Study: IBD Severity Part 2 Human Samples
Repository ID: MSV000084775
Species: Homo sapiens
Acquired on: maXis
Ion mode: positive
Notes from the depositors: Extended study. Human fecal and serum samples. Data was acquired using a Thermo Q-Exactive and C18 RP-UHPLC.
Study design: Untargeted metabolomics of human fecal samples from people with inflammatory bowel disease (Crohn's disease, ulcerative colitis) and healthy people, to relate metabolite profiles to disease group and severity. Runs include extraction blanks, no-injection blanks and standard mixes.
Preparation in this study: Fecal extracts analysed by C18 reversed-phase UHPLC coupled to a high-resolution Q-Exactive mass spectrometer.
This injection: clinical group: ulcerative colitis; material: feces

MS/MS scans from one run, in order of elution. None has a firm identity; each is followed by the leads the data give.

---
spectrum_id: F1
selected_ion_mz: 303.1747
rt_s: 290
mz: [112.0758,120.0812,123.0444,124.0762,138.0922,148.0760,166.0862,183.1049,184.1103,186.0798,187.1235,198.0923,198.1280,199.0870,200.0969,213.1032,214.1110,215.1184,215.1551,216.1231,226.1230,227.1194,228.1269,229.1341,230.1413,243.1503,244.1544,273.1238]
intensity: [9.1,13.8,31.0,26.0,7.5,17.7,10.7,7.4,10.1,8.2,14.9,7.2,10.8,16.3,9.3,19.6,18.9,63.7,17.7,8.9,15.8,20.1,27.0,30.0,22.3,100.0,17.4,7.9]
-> Tentatively CCC1=C(C)C(=O)NC1=Cc1[nH]c(C)c(CCC(=O)O)c1C or a related isomer (C17H22N2O3, [M+H]+). Class: Tetrapyrroles and derivatives. Confidence 0.51.
Candidates for C17H22N2O3 [M+H]+, with the chance of each: 0.20 CCC1=C(C)C(=O)NC1=Cc1[nH]c(C)c(CCC(=O)O)c1C; 0.04 CCC1=C(CC)C(=Cc2[nH]cc(CCC(=O)O)c2C)NC1=O; 0.03 CCC1=C(C)C(=O)NC1=Cc1cc(C)c(CCCC(=O)O)[nH]1; 0.73 other
Peaks: 112.0758: C6H10NO+; 120.0812: C8H10N+; 123.0444: C7H7O2+; 124.0762: C7H10NO+; 138.0922: C8H12NO+; 148.0760: C9H10NO+; 166.0862: C9H12NO2+; 184.1103: C13H14N+; 187.1235: C12H15N2+; 198.0923: C13H12NO+; 198.1280: C14H16N+; 199.0870: C12H11N2O+; 213.1032: C13H13N2O+ (C4H10O2 lost); 215.1184: C13H15N2O+ (C4H8O2 lost); 215.1551: C14H19N2+ (C3H4O3 lost); 226.1230: C15H16NO+ (C2H7NO2 lost); 229.1341: C14H17N2O+ (C3H6O2 lost); 243.1503: C15H19N2O+ (C2H4O2 lost); 273.1238: C15H17N2O3+ (C2H6 lost)

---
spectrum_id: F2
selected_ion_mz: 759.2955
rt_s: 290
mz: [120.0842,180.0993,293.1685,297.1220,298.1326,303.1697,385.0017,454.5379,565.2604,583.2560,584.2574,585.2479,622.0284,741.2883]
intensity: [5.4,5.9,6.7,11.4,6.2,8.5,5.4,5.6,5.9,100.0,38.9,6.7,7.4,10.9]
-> C39H43N4O12+; most likely C39H42N4O12 as [M+H]+. No structure assigned. Class: Tetrapyrroles and derivatives. This scan alone may not settle the call. Confidence 0.83.
Peaks: 293.1685: C12H25N2O6+; 297.1220: C17H17N2O3+; 298.1326: C20H16N3+

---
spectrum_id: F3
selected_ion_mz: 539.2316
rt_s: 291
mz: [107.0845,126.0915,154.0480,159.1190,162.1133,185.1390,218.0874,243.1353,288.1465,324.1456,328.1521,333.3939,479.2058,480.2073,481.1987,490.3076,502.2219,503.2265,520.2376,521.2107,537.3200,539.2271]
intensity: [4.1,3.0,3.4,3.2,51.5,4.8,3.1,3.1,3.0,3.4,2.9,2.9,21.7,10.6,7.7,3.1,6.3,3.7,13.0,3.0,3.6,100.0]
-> Best ion formula, uncertain: C28H36NaO9+. This scan alone may not settle the call.

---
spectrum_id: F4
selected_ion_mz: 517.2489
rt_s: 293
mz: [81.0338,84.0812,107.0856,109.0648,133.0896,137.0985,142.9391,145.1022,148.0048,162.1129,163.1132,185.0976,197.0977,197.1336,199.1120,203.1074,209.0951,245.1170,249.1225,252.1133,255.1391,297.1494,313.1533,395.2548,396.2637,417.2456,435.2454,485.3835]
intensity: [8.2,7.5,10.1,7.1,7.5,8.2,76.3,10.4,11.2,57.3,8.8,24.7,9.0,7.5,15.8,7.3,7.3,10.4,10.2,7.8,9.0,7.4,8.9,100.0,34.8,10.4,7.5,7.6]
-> Best ion formula, uncertain: C28H37O9+. This scan alone may not settle the call.

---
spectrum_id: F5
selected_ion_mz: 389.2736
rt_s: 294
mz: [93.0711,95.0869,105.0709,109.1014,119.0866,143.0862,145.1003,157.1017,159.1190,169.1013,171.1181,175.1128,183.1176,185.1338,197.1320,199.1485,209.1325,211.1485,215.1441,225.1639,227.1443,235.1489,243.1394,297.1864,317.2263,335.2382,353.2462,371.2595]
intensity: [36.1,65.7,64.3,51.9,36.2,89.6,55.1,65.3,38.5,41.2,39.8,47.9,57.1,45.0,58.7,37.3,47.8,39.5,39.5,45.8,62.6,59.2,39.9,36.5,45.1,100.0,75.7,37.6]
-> [M+H-H2O]+ of C24H38O5, probably 7-Ketodeoxycholic acid, CC(CCC(=O)O)C1CCC2C3C(=O)CC4CC(O)CCC4(C)C3CC(O)C12C. Class: Steroids and steroid derivatives. Confidence 0.72.
Candidates, with the chance of each: 0.72 7-Ketodeoxycholic acid, CC(CCC(=O)O)C1CCC2C3C(=O)CC4CC(O)CCC4(C)C3CC(O)C12C as [M+H-H2O]+; 0.04 9(11),(5beta)-Cholenic acid-3alpha-ol-12-one, CC(CCC(=O)O)C1CCC2C3CCC4CC(O)CCC4(C)C3=CC(=O)C12C as [M+H]+; 0.24 other
Peaks: 93.0711: C7H9+; 95.0869: C7H11+; 105.0709: C8H9+; 109.1014: C8H13+; 119.0866: C9H11+; 143.0862: C11H11+; 145.1003: C11H13+; 157.1017: C12H13+; 169.1013: C13H13+; 175.1128: C12H15O+; 183.1176: C14H15+; 197.1320: C15H17+; 199.1485: C15H19+; 209.1325: C16H17+; 211.1485: C16H19+; 215.1441: C15H19O+; 225.1639: C17H21+; 227.1443: C16H19O+; 243.1394: C16H19O2+; 317.2263: C24H29+ (H8O4 lost); 335.2382: C24H31O+ (3 H2O lost); 353.2462: C24H33O2+ (2 H2O lost); 371.2595: C24H35O3+ (H2O lost)

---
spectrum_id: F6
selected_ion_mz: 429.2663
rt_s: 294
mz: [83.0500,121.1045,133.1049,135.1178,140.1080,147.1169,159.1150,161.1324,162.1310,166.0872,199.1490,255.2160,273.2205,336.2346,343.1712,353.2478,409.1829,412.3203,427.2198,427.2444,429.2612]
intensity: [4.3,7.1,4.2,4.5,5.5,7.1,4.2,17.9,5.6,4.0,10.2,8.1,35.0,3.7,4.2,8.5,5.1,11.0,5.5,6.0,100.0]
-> Best ion formula, uncertain: C24H38NaO5+. This scan alone may not settle the call. Confidence 0.88.
Peaks: 83.0500: C5H7O+; 135.1178: C10H15+; 147.1169: C11H15+; 161.1324: C12H17+; 199.1490: C15H19+; 353.2478: C24H33O2+ (H5NaO3 lost); 429.2612: C24H38NaO5+ precursor

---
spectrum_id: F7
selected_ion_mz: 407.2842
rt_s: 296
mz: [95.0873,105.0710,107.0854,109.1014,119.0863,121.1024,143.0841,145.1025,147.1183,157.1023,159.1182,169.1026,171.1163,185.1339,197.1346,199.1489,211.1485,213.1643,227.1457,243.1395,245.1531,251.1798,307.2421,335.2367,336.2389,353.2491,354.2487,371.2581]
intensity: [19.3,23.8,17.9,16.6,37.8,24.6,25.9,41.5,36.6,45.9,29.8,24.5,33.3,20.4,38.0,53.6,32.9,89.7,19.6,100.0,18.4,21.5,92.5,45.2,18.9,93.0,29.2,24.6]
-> Best ion formula, uncertain: C24H39O5+. Another ion of the same compound would help confirm this. Confidence 0.89.
Peaks: 105.0710: C8H9+; 107.0854: C8H11+; 109.1014: C8H13+; 119.0863: C9H11+; 121.1024: C9H13+; 143.0841: C11H11+; 171.1163: C13H15+; 199.1489: C15H19+; 211.1485: C16H19+; 213.1643: C16H21+; 245.1531: C16H21O2+; 307.2421: C23H31+; 335.2367: C24H31O+ (H8O4 lost); 353.2491: C24H33O2+ (3 H2O lost); 371.2581: C24H35O3+ (2 H2O lost)

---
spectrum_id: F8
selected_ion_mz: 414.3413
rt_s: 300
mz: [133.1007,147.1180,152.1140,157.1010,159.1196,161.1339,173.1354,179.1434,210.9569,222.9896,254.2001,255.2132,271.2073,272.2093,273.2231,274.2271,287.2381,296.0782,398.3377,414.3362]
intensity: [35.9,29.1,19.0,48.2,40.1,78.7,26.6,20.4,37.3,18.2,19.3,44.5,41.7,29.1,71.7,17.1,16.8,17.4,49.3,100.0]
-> The ion is C27H44NO2+. This scan alone may not settle the call.

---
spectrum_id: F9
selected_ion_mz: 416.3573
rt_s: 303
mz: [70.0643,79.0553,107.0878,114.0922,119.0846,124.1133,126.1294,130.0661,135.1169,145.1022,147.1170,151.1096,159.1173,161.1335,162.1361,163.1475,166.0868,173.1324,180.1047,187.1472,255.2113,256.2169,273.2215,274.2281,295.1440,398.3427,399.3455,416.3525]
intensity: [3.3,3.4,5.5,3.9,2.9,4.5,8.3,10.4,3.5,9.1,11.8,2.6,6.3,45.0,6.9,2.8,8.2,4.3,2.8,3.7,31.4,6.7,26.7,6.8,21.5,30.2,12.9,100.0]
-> [M+H]+ of C27H45NO2, probably Tomatidine, CC1CCC2(NC1)OC1CC3C4CCC5CC(O)CCC5(C)C4CCC3(C)C1C2C. Class: Steroids and steroid derivatives. Confidence 0.86.
Candidates for C27H45NO2 [M+H]+, with the chance of each: 0.86 Tomatidine, CC1CCC2(NC1)OC1CC3C4CCC5CC(O)CCC5(C)C4CCC3(C)C1C2C; 0.14 other
Peaks: 70.0643: C4H8N+; 79.0553: C6H7+; 114.0922: C6H12NO+; 119.0846: C9H11+; 124.1133: C8H14N+; 130.0661: C9H8N+; 135.1169: C10H15+; 145.1022: C11H13+; 147.1170: C11H15+; 151.1096: C10H15O+; 159.1173: C12H15+; 161.1335: C12H17+; 163.1475: C12H19+; 166.0868: C9H12NO2+; 173.1324: C13H17+; 187.1472: C14H19+; 255.2113: C19H27+; 273.2215: C19H29O+; 398.3427: C27H44NO+ (H2O lost); 416.3525: C27H46NO2+ precursor

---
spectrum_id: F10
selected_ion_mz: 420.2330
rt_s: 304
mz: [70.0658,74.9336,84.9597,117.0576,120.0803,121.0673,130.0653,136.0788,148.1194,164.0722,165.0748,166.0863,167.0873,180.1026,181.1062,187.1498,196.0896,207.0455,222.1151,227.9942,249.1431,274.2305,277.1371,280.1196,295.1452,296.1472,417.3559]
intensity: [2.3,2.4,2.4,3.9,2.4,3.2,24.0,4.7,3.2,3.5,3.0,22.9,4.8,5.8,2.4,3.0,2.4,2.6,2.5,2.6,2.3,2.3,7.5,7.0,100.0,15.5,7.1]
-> Best ion formula, uncertain: C25H30N3O3+. Confidence 0.61.
Peaks: 130.0653: C9H8N+; 166.0863: C9H12NO2+; 180.1026: C10H14NO2+

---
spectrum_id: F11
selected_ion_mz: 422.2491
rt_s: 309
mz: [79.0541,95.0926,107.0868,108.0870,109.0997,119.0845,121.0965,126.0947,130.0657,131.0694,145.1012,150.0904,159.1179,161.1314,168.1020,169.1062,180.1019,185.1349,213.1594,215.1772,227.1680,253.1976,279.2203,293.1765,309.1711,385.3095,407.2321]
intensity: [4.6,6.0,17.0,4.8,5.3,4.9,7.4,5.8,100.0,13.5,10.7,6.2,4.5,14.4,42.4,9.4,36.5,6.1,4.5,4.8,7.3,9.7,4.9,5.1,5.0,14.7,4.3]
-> C25H32N3O3+; most likely C25H31N3O3 as [M+H]+. No structure assigned. This scan alone may not settle the call. Confidence 0.79.
Peaks: 79.0541: C6H7+; 107.0868: C8H11+; 109.0997: C8H13+; 119.0845: C9H11+; 121.0965: C4H13N2O2+; 130.0657: C9H8N+; 145.1012: C11H13+; 150.0904: C9H12NO+; 161.1314: C12H17+; 168.1020: C9H14NO2+; 180.1019: C10H14NO2+; 213.1594: C11H21N2O2+; 215.1772: C16H23+

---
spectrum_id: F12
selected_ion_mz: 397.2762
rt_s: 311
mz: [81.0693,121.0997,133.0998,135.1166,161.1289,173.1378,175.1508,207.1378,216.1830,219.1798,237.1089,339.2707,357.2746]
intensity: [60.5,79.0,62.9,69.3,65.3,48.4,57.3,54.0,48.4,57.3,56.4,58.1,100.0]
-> Best ion formula, uncertain: C24H38NaO3+. This scan alone may not settle the call. Confidence 0.78.
Peaks: 81.0693: C6H9+; 135.1166: C10H15+; 207.1378: C13H19O2+

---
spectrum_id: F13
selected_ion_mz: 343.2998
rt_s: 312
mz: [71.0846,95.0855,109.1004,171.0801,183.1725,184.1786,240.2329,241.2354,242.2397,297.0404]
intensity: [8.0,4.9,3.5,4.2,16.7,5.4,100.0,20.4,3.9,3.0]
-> Best ion formula, uncertain: C19H39N2O3+. This scan alone may not settle the call. Confidence 0.72.
Peaks: 71.0846: C5H11+; 95.0855: C7H11+; 183.1725: C12H23O+; 240.2329: C15H30NO+

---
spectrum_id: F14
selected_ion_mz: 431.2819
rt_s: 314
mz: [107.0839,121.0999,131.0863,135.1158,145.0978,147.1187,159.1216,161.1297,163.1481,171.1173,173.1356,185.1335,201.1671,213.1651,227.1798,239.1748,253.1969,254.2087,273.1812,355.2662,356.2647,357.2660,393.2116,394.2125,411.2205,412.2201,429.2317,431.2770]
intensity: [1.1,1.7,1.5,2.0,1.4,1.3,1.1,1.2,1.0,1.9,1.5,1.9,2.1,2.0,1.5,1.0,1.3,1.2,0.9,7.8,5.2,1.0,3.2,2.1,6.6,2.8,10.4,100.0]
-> Best ion formula, uncertain: C24H40NaO5+. This scan alone may not settle the call.

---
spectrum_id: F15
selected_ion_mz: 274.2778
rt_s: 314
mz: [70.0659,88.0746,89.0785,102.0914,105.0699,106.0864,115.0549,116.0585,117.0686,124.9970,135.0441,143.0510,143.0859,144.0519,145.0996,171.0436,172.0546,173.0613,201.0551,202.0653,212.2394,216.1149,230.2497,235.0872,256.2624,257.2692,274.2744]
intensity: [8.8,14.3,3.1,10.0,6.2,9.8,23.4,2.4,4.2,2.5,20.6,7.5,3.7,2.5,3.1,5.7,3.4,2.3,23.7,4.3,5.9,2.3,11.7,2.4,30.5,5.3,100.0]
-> The ion is C16H36NO2+.

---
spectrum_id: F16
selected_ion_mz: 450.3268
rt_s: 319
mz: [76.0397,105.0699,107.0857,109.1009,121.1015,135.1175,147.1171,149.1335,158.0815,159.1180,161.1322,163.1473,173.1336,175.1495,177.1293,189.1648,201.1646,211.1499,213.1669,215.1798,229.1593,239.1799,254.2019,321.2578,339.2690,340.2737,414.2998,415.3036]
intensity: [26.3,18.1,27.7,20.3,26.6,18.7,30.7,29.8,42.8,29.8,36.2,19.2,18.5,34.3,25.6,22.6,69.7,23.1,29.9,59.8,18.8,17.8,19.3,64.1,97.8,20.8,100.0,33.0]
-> [M+H]+ of C26H43NO5, probably Glycoursodeoxycholic acid, CC(CCC(=O)NCC(=O)O)C1CCC2C3C(O)CC4CC(O)CCC4(C)C3CCC12C. Class: Steroids and steroid derivatives. Confidence 0.83.
Candidates for C26H43NO5 [M+H]+, with the chance of each: 0.83 Glycoursodeoxycholic acid, CC(CCC(=O)NCC(=O)O)C1CCC2C3C(O)CC4CC(O)CCC4(C)C3CCC12C; 0.03 glycodeoxycholic acid, CC(CCC(=O)NCC(=O)O)C1CCC2C3CCC4CC(O)CCC4(C)C3CC(O)C12C; 0.14 other
Peaks: 76.0397: C2H6NO2+; 105.0699: C8H9+; 107.0857: C8H11+; 109.1009: C8H13+; 121.1015: C9H13+; 135.1175: C10H15+; 147.1171: C11H15+; 149.1335: C11H17+; 158.0815: C7H12NO3+; 161.1322: C12H17+; 163.1473: C12H19+; 173.1336: C13H17+; 189.1648: C14H21+; 201.1646: C15H21+; 215.1798: C16H23+; 229.1593: C16H21O+; 239.1799: C18H23+; 321.2578: C24H33+; 339.2690: C24H35O+; 414.2998: C26H40NO3+ (2 H2O lost)

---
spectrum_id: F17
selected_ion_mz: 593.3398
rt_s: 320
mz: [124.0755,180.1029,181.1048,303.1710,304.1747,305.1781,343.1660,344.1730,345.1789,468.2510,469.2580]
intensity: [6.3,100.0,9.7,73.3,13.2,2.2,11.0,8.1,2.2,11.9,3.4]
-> Best ion formula, uncertain: C33H45N4O6+. This scan alone may not settle the call. Confidence 0.68.
Candidates for C33H44N4O6 [M+H]+, with the chance of each: 0.30 Urobilinogen, CCC1=C(C)C(Cc2[nH]c(Cc3[nH]c(CC4NC(=O)C(C)=C4CC)c(C)c3CCC(=O)O)c(CCC(=O)O)c2C)NC1=O; 0.03 CCC1=C(C)C(Cc2[nH]c(Cc3[nH]c(CC4NC(=O)C(CC)=C4C)c(C)c3CCC(=O)O)c(CCC(=O)O)c2C)NC1=O; 0.67 other
Peaks: 124.0755: C7H10NO+; 180.1029: C10H14NO2+; 344.1730: C22H22N3O+

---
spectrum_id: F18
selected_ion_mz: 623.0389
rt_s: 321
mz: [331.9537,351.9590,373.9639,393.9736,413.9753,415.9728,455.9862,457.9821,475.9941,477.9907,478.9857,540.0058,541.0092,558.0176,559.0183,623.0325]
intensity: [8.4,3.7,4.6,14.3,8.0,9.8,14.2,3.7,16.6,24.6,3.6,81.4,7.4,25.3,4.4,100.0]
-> Reads as inorganic or metal-containing ion. This scan alone may not settle the call. Confidence 0.77.

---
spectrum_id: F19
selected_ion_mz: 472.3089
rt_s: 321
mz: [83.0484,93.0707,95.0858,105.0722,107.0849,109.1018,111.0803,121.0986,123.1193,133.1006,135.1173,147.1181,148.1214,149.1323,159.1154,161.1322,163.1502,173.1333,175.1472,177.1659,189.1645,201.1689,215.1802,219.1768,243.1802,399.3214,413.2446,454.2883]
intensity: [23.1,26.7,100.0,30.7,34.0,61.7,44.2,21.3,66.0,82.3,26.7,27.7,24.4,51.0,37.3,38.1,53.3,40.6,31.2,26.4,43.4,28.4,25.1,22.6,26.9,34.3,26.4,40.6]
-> Best ion formula, uncertain: C26H43NNaO5+. This scan alone may not settle the call. Confidence 0.82.
Candidates for C26H43NO5 [M+Na]+, with the chance of each: 0.10 glycodeoxycholic acid, CC(CCC(=O)NCC(=O)O)C1CCC2C3CCC4CC(O)CCC4(C)C3CC(O)C12C; 0.03 Glycohyodeoxycholic acid, CC(CCC(=O)NCC(=O)O)C1CCC2C3CC(O)C4CC(O)CCC4(C)C3CCC12C; 0.87 other
Peaks: 83.0484: C5H7O+; 93.0707: C7H9+; 95.0858: C7H11+; 107.0849: C8H11+; 109.1018: C8H13+; 111.0803: C7H11O+; 133.1006: C10H13+; 135.1173: C10H15+; 149.1323: C11H17+; 161.1322: C12H17+; 173.1333: C13H17+; 175.1472: C13H19+; 189.1645: C14H21+; 215.1802: C16H23+; 454.2883: C26H41NNaO4+ (H2O lost)
